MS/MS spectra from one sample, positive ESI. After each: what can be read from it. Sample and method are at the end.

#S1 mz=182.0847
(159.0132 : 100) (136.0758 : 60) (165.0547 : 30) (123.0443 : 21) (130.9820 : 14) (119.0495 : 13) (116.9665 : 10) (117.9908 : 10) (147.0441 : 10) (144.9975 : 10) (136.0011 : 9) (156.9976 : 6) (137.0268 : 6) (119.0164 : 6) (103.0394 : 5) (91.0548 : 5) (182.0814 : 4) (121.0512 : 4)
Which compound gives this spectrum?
Unassigned. RT 0.8 min.

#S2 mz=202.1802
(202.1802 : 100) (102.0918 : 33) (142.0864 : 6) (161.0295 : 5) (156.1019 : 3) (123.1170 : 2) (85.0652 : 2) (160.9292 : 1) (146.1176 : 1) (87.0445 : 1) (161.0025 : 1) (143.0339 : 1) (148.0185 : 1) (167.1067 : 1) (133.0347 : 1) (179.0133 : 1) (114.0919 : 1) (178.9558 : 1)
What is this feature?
[M+H]+ of C11H23NO2; best candidate, uncertain: 4-Hydroxy-1-(2-hydroxyethyl)-2,2,6,6-tetramethylpiperidine, CC1(C)CC(O)CC(C)(C)N1CCO. This scan alone may not settle the call. RT 0.8 min.
Ranked candidates for C11H23NO2 [M+H]+: 4-Hydroxy-1-(2-hydroxyethyl)-2,2,6,6-tetramethylpiperidine, CC1(C)CC(O)CC(C)(C)N1CCO: 0.66; 1-(2-hydroxyethyl)-2,2,5,6-tetramethylpiperidin-4-ol, CC1C(O)CC(C)(C)N(CCO)C1C: 0.03; something else: 0.31

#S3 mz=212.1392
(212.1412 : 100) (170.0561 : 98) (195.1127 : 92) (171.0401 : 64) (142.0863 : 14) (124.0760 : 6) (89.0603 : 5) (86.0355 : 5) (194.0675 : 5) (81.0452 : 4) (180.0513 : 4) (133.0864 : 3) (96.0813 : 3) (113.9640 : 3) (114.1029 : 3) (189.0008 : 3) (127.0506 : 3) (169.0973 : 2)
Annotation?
Neutral losses: NH3 to 195.1127. Tentative composition C10H18N3O2+. This spectrum alone may not be enough to confirm it. RT 0.9 min.

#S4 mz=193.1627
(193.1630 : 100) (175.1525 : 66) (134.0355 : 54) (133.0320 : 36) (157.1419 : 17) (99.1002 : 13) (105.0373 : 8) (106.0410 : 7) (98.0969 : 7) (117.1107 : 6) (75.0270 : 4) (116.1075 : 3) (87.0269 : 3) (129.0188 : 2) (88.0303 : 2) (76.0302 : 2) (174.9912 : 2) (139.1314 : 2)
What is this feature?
Neutral losses: H2O to 175.1525, 2 H2O to 157.1419. Ion formula C9H22NO3+; adduct and structure open. What was isolated is the M+1 isotope of that ion. RT 0.9 min.

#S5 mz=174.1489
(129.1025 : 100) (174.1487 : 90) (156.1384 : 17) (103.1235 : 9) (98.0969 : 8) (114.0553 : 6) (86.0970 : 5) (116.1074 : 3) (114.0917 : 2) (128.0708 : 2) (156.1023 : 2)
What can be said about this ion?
Neutral losses: H2O to 156.1384. Ion formula C9H20NO2+; adduct and structure open. This scan alone may not settle the call. RT 0.9 min.

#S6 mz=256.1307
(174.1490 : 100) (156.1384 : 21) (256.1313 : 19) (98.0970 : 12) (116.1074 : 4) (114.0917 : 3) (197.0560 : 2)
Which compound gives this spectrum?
Small ions: 174.1490 C9H20NO2+, 156.1384 C9H18NO+, 98.0970 C6H12N+. Tentative formulas, best first: C9H23NO5P+ (91% of fragment height); C11H23KNO3+ (91% of fragment height). RT 0.9 min.

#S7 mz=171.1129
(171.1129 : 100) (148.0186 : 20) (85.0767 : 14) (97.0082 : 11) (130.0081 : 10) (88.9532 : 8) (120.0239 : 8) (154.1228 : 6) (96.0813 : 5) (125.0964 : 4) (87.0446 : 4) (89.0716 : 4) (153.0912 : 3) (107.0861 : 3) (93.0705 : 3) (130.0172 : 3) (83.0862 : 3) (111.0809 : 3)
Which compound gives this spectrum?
Neutral losses: C2H5NO2 to 96.0813. Assigned ions: 96.0813 C6H10N+, 93.0705 C7H9+, 89.0716 C3H9N2O+, 87.0446 C4H7O2+, 85.0767 C4H9N2+, 83.0862 C6H11+. Tentative composition C8H15N2O2+. RT 0.9 min.

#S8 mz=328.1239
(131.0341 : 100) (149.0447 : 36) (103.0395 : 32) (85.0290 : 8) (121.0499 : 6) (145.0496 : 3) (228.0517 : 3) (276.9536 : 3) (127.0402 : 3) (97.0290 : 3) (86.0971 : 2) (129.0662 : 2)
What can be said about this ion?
Main product ions: 149.0447 C5H9O5+, 131.0341 C5H7O4+, 121.0499 C4H9O4+, 103.0395 C4H7O3+, 85.0290 C4H5O2+. Ion C11H22NO10+, likely [M+NH4]+ of C11H18O10; structure open. RT 0.9 min.

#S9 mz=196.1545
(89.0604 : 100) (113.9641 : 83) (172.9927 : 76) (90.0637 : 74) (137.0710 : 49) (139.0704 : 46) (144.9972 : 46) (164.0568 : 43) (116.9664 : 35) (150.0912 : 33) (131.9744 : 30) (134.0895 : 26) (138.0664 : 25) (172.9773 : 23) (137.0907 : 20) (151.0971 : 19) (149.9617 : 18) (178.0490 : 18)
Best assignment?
Neutral losses: C2H7N to 151.0971. Tentative composition C8H22NO4+. This spectrum alone may not be enough to confirm it. Much of the strong signal is not assigned to this ion. RT 1.0 min.

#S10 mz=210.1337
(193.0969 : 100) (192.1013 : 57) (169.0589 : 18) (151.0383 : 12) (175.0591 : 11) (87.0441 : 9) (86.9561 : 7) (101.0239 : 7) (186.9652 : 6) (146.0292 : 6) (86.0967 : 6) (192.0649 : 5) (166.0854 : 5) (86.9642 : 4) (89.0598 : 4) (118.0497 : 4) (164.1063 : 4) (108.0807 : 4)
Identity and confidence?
Tentative composition C8H20NO5+. This spectrum alone may not be enough to confirm it. Much of the strong signal is not assigned to this ion. RT 1.0 min.

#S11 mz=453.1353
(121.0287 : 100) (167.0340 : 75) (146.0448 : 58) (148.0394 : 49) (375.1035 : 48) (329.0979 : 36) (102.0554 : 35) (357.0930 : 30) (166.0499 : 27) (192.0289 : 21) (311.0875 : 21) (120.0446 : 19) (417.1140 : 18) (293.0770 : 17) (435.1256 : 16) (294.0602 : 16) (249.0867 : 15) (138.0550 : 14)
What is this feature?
Neutral losses: H2O to 435.1256, 2 H2O to 417.1140. Small ions: 167.0340 C8H7O4+, 166.0499 C8H8NO3+, 148.0394 C8H6NO2+, 146.0448 C5H8NO4+, 138.0550 C7H8NO2+, 102.0554 C4H8NO2+. RT 1.0 min.

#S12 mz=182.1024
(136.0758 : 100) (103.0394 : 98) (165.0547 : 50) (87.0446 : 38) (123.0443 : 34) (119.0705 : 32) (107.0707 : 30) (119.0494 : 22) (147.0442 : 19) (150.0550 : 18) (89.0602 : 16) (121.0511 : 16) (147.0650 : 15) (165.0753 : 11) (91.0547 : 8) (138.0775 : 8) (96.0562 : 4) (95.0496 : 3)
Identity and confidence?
Neutral losses: NH3 to 165.0753, H2O + NH3 to 147.0650, C2H5NO2 to 107.0707. Fragments: 119.0705 C5H11O3+, 107.0707 C4H11O3+, 103.0394 C4H7O3+, 87.0446 C4H7O2+. Ion C6H16NO5+, likely [M+NH4]+ of C6H12O5; structure open. Much of the strong signal is not assigned to this ion. RT 1.0 min.

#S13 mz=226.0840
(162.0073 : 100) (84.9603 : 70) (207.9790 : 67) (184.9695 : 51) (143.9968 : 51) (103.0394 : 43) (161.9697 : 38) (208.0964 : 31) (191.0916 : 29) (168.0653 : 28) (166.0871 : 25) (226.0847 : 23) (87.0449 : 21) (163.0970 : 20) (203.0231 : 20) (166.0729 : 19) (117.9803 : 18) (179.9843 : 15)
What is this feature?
Likely calcium adduct ion: CaC5H18N2O5+. RT 1.0 min.

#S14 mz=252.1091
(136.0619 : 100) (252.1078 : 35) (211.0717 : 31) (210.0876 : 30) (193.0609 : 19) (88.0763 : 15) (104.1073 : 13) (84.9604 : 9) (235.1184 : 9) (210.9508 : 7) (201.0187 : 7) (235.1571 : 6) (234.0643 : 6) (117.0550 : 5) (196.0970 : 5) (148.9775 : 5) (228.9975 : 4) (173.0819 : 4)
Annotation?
Fragments: 210.0876 C9H12N3O3+, 136.0619 C5H6N5+. Ion C10H14N5O3+, likely [M+H]+ of C10H13N5O3; structure open. RT 1.0 min.
Ranked candidates for C10H13N5O3 [M+H]+: Deoxyadenosine, Nc1ncnc2c1ncn2C1CC(O)C(CO)O1: 0.07; Oxetanocin A, Nc1ncnc2c1ncn2C1OC(CO)C1CO: 0.04; cordycepin, Nc1ncnc2c1ncn2C1OC(CO)CC1O: 0.04; something else: 0.85

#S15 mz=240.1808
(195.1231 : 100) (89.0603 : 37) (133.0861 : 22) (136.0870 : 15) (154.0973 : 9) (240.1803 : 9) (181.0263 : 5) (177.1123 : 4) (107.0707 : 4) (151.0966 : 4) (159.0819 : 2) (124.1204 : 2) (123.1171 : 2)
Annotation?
Neutral losses: C2H7N to 195.1231. Main product ions: 195.1231 C8H19O5+, 89.0603 C4H9O2+. [M+NH4]+ of C10H22O5, probably 3,6,9,12-Tetraoxatetradecan-1-ol, CCOCCOCCOCCOCCO. Class: Organooxygen compounds. RT 1.0 min.
Ranked candidates for C10H22O5 [M+NH4]+: 3,6,9,12-Tetraoxatetradecan-1-ol, CCOCCOCCOCCOCCO: 0.71; something else: 0.29

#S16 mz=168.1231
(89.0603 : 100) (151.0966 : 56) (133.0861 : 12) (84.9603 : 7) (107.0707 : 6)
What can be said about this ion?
Neutral losses: NH3 to 151.0966, H2O + NH3 to 133.0861. Peaks explained: 151.0966 C6H15O4+, 89.0603 C4H9O2+. [M+NH4]+ of C6H14O4, probably Triethylene glycol, OCCOCCOCCO. RT 1.1 min.
Ranked candidates for C6H14O4 [M+NH4]+: Triethylene glycol, OCCOCCOCCO: 0.81; something else: 0.19

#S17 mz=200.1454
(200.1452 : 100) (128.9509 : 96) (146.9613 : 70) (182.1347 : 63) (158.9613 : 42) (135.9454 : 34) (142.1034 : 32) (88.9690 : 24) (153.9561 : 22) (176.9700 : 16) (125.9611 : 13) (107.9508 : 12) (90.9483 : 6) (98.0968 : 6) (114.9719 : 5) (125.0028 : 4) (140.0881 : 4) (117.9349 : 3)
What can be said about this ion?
Neutral losses: H2O to 182.1347. Small ions: 98.0968 C6H12N+. RT 1.2 min.

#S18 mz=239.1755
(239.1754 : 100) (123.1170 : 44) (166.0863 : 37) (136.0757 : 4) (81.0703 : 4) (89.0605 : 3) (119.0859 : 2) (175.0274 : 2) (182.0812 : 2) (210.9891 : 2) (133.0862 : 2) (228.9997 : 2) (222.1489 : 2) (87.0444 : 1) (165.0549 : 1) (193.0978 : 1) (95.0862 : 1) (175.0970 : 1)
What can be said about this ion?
Main product ions: 166.0863 C9H12NO2+, 123.1170 C9H15+. [M+H]+ of C13H22N2O2; best candidate, uncertain: 1-(2,2,6,6-tetramethylpiperidin-4-yl)pyrrolidine-2,5-dione, CC1(C)CC(N2C(=O)CCC2=O)CC(C)(C)N1. RT 1.2 min.
Ranked candidates for C13H22N2O2 [M+H]+: 1-(2,2,6,6-tetramethylpiperidin-4-yl)pyrrolidine-2,5-dione, CC1(C)CC(N2C(=O)CCC2=O)CC(C)(C)N1: 0.51; something else: 0.49

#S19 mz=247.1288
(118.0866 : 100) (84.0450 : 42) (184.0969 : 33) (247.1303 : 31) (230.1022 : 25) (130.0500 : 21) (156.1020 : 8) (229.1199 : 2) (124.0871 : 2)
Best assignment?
Neutral losses: NH3 to 230.1022, C5H7NO3 to 118.0866. Fragment formulas: 230.1022 C10H16NO5+, 184.0969 C9H14NO3+, 118.0866 C5H12NO2+, 84.0450 C4H6NO+. [M+H]+ of C10H18N2O5, probably gamma-glutamylvaline, CC(C)C(NC(=O)CCC(N)C(=O)O)C(=O)O. Class: Carboxylic acids and derivatives. RT 1.3 min.
Ranked candidates for C10H18N2O5 [M+H]+: gamma-glutamylvaline, CC(C)C(NC(=O)CCC(N)C(=O)O)C(=O)O: 0.72; 2-amino-5-[[(1S)-1-carboxybutyl]amino]-5-oxopentanoic acid, CCCC(NC(=O)CCC(N)C(=O)O)C(=O)O: 0.08; something else: 0.20

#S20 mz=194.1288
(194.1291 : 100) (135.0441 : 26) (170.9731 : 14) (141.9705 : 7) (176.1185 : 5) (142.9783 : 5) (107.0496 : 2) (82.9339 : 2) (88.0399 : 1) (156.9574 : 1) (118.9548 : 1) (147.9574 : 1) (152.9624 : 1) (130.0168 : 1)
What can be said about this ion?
Neutral losses: H2O to 176.1185. Tentative composition C10H16N3O+. This spectrum alone may not be enough to confirm it. RT 1.4 min.

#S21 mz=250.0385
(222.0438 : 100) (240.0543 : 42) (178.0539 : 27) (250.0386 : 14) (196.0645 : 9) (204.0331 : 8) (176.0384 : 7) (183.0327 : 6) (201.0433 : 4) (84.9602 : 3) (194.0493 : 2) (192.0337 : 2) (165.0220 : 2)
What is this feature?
Likely calcium adduct ion: CaC10H12NO4+. RT 1.5 min.

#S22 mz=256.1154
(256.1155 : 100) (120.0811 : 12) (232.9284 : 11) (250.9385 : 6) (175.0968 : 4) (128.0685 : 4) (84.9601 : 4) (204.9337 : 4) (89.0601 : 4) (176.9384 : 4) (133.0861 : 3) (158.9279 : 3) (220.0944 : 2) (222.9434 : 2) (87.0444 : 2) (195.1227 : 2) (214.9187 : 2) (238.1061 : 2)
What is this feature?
Neutral losses: H2O to 238.1061, 2 H2O to 220.0944. Small ions: 133.0861 C6H13O3+, 120.0811 C8H10N+, 89.0601 C4H9O2+, 87.0444 C4H7O2+. Commonly read as 133.0861 (polyethylene glycol unit), 120.0811 (phenylalanine immonium), 89.0601 (polyethylene glycol unit), though other structures fit. RT 1.5 min.

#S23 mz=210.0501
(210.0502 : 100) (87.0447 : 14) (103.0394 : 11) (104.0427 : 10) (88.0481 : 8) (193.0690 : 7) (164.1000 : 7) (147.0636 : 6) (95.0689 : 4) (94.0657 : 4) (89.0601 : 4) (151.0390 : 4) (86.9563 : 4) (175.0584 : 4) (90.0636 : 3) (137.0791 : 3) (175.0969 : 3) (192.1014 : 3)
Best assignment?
Small ions: 103.0394 C4H7O3+, 89.0601 C4H9O2+, 87.0447 C4H7O2+. Commonly read as 89.0601 (polyethylene glycol unit), though other structures fit. RT 1.5 min.

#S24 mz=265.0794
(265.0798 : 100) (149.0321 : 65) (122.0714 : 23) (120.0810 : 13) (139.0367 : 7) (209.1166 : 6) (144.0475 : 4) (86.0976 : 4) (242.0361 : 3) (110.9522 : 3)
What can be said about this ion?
Main product ions: 149.0321 C5H6N2NaO2+, 139.0367 C5H8NaO3+, 120.0810 C8H10N+. [M+Na]+ of C10H14N2O5, probably Thymidine, Cc1cn(C2CC(O)C(CO)O2)c(=O)[nH]c1=O. RT 1.5 min.
Ranked candidates for C10H14N2O5 [M+Na]+: Thymidine, Cc1cn(C2CC(O)C(CO)O2)c(=O)[nH]c1=O: 0.75; something else: 0.25

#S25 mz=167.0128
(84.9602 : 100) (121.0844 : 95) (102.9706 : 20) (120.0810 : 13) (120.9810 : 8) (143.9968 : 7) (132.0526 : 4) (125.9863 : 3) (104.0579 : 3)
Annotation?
Reads as inorganic or metal-containing ion. This scan alone may not settle the call. RT 1.6 min.

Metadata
Species: Pseudo-nitzschia delicatissima
Instrument: Q Exactive
Method: Q Exactive, positive mode, top5 DDA
Extract: 20% methanol
Material: cell extract
Dataset: Pseudonitzschia Cell Extracts 191228
